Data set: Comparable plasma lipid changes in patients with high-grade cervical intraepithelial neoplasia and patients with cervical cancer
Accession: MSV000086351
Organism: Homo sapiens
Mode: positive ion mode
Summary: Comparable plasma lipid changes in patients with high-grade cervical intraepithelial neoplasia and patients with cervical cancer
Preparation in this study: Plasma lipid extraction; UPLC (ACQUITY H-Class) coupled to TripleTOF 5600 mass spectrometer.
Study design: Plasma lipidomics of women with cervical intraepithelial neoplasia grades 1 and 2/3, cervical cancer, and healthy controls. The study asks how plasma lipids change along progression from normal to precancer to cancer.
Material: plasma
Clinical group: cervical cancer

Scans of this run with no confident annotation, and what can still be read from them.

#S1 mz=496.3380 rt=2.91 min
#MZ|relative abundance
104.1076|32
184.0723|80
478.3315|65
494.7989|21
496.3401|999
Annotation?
Best ion formula, uncertain: C24H51NO7P+.

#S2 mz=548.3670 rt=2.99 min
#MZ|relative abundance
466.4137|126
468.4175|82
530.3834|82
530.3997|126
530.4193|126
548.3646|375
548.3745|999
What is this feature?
Best ion formula, uncertain: C28H55NO7P+. This scan alone may not settle the call.

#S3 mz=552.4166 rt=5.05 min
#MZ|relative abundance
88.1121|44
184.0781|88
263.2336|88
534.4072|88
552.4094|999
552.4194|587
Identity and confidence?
Best ion formula, uncertain: C34H54N3O3+.
Fragment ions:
- 88.1121 = C5H14N+
- 263.2336 = C13H31N2O3+
- 534.4072 = C34H52N3O2+ loss of H2O
- 552.4094 = C34H54N3O3+ (precursor)
- 552.4194 = C34H54N3O3+ (precursor)

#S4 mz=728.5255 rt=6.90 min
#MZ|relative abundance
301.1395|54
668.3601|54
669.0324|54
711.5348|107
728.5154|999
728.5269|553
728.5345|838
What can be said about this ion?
Best ion formula, uncertain: C40H75NO8P+. This scan alone may not settle the call.

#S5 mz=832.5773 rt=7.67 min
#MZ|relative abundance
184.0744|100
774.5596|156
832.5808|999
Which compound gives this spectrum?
Probably PC 40:7, C48H82NO8P, as [M+H]+.

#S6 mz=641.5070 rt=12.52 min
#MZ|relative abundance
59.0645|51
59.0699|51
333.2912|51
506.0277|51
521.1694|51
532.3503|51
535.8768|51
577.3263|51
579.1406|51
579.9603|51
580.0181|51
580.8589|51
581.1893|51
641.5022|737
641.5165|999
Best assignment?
Best ion formula, uncertain: C39H70NaO5+. This ion alone may not settle the call.

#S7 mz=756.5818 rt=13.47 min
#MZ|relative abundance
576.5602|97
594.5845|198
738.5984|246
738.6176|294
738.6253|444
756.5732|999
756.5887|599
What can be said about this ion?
Best ion formula, uncertain: C43H81NO7P+. What was isolated is the M+2 isotope of that ion.

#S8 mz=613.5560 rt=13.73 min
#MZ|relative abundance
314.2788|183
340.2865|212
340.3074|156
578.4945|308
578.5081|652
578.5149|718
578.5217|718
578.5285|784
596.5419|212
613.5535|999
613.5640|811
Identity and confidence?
Best ion formula, uncertain: C37H74NO5+. What was isolated is the M+1 isotope of that ion.
